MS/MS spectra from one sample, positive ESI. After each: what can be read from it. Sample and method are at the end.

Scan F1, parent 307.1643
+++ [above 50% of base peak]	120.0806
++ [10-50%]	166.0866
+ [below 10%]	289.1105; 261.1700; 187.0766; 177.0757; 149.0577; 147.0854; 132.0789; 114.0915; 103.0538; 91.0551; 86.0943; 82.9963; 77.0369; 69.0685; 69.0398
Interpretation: C16H23N2O4+; most likely C16H22N2O4 as [M+H]+. No structure assigned. Likely class: Carboxylic acids and derivatives. Retention time: 917 s.
Peak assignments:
- 103.0538 C8H7+
- 114.0915 C6H12NO+
- 120.0806 C8H10N+
- 166.0866 C9H12NO2+

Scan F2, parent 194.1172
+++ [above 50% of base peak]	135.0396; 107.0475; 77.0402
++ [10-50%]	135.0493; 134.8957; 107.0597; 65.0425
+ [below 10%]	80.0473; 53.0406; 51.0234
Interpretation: Ion formula C11H16NO2+; adduct and structure open. This scan alone may not settle the call. Some main peaks are unassigned, so the spectrum may be mixed. Retention time: 918 s.

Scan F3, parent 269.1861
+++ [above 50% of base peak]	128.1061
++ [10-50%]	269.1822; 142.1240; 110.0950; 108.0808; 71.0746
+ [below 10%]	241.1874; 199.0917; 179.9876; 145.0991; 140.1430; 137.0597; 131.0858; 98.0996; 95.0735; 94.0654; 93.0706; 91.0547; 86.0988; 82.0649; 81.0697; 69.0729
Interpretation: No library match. No confident formula. Fragments with one fitting formula: 142.1240 C8H16NO+, 140.1430 C9H18N+, 108.0808 C7H10N+, 94.0654 C6H8N+, 93.0706 C7H9+, 91.0547 C7H7+, 82.0649 C5H8N+, 81.0697 C6H9+. Retention time: 918 s.

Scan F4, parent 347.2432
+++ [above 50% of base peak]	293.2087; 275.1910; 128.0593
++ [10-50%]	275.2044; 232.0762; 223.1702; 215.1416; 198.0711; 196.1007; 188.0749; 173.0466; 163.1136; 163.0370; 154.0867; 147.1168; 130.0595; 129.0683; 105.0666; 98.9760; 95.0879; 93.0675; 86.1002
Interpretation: Ion formula probably C18H35O6+. This scan alone may not settle the call. Some main peaks are unassigned, so the spectrum may be mixed. Retention time: 918 s.

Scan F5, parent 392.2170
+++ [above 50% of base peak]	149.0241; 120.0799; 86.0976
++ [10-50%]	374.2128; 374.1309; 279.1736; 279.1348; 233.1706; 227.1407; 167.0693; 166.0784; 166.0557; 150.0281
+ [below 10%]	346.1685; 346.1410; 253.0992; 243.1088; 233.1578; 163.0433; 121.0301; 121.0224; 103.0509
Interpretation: Ion formula probably C20H30N3O5+. Retention time: 918 s.
Peak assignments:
- 86.0976 C5H12N+
- 103.0509 C3H7N2O2+
- 149.0241 C8H5O3+
- 166.0784 C13H10+•
- 167.0693 C7H9N3O2+•
- 227.1407 C11H19N2O3+
- 279.1348 C14H19N2O4+
- 279.1736 C18H21N3+•

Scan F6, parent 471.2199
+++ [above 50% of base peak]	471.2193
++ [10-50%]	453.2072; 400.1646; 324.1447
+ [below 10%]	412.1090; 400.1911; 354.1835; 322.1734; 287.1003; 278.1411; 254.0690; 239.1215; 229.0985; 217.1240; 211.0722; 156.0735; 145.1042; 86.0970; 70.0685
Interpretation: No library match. No confident formula. Fragments with one fitting formula: 86.0970 C5H12N+. Retention time: 918 s.

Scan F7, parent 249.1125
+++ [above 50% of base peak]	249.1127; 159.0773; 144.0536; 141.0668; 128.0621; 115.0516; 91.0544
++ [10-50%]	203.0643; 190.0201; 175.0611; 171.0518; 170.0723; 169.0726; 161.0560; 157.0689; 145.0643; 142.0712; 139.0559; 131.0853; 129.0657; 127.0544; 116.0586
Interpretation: C14H17O4+; most likely C14H16O4 as [M+H]+. No structure assigned. Some main peaks are unassigned, so the spectrum may be mixed. Retention time: 919 s.

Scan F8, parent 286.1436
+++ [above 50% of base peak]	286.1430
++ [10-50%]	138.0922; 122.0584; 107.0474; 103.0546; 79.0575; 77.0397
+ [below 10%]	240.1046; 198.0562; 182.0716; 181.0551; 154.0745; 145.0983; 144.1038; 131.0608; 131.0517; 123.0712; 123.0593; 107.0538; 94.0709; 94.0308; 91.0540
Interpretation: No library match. No confident formula. Fragments with one fitting formula: 138.0922 C8H12NO+, 103.0546 C8H7+, 91.0540 C7H7+, 77.0397 C6H5+. Retention time: 920 s.

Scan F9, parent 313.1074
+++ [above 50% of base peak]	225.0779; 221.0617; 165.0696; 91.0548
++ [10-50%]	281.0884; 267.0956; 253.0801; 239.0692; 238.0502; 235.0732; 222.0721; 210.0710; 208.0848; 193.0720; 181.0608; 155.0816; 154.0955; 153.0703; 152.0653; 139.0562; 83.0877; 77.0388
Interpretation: C18H17O5+; most likely C18H16O5 as [M+H]+. No structure assigned. Retention time: 920 s.

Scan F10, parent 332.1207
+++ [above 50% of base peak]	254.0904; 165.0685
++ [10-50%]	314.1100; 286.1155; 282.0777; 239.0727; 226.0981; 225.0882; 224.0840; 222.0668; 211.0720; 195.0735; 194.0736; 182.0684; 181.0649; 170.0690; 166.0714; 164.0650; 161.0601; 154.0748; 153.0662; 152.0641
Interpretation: Ion formula C18H19O6+; adduct and structure open. The selected precursor is its M+1 isotope peak. Retention time: 920 s.

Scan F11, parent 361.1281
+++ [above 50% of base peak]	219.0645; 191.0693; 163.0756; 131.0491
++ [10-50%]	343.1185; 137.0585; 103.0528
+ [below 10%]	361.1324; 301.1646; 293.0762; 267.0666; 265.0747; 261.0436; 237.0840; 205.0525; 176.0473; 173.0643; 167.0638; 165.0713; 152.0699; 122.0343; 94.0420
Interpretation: C19H21O7+; most likely C19H20O7 as [M+H]+. No structure assigned. This scan alone may not settle the call. Retention time: 920 s.
Peak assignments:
- 131.0491 C9H7O+
- 163.0756 C10H11O2+
- 165.0713 C13H9+
- 219.0645 C12H11O4+
- 267.0666 C16H11O4+
- 343.1185 C19H19O6+
- 361.1324 C19H21O7+ precursor

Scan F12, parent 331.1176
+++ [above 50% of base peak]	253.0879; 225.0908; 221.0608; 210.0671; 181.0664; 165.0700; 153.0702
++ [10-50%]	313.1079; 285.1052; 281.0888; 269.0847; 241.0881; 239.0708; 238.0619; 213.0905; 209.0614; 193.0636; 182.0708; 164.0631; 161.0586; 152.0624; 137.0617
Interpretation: [M+H]+ of C18H18O6; a weak lead is Ficusal, COc1cc(C2Oc3c(OC)cc(C=O)cc3C2CO)ccc1O or something close to it. Retention time: 921 s.
Chance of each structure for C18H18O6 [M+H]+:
- Ficusal, COc1cc(C2Oc3c(OC)cc(C=O)cc3C2CO)ccc1O: 0.27
- COc1cc(O)cc(C2Oc3c(OC)cc(C=O)cc3C2CO)c1: 0.04
- other: 0.69
Peak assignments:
- 152.0624 C12H8+•
- 153.0702 C12H9+
- 164.0631 C13H8+•
- 165.0700 C13H9+
- 181.0664 C13H9O+
- 209.0614 C14H9O2+
- 210.0671 C14H10O2+•
- 213.0905 C14H13O2+
- 221.0608 C15H9O2+
- 225.0908 C15H13O2+
- 238.0619 C15H10O3+•
- 239.0708 C15H11O3+
- 241.0881 C15H13O3+
- 253.0879 C16H13O3+
- 313.1079 C18H17O5+

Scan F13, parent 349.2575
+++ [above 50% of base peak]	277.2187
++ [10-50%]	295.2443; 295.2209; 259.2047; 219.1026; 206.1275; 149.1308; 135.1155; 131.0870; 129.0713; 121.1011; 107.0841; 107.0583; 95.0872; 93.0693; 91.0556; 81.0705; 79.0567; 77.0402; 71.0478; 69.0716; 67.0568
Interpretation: Ion formula probably C18H37O6+. Retention time: 921 s.

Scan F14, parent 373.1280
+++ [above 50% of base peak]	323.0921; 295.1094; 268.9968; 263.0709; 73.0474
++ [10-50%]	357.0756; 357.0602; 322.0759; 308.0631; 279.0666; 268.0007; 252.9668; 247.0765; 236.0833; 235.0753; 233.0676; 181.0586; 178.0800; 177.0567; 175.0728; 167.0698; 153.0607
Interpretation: Ion formula probably C20H21O7+. Some main peaks are unassigned, so the spectrum may be mixed. Retention time: 921 s.

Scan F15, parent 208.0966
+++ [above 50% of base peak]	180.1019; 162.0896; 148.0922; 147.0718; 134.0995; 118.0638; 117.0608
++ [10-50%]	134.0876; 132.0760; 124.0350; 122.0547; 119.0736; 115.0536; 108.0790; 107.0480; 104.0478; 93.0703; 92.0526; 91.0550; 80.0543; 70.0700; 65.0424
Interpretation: C11H14NO3+; most likely C11H13NO3 as [M+H]+. No structure assigned. Some main peaks are unassigned, so the spectrum may be mixed. Retention time: 922 s.

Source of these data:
Source given for the study: vinegar
Acquired on: Agilent 5977B,  TripleTOF5600
Material: commercial vinegar
Title: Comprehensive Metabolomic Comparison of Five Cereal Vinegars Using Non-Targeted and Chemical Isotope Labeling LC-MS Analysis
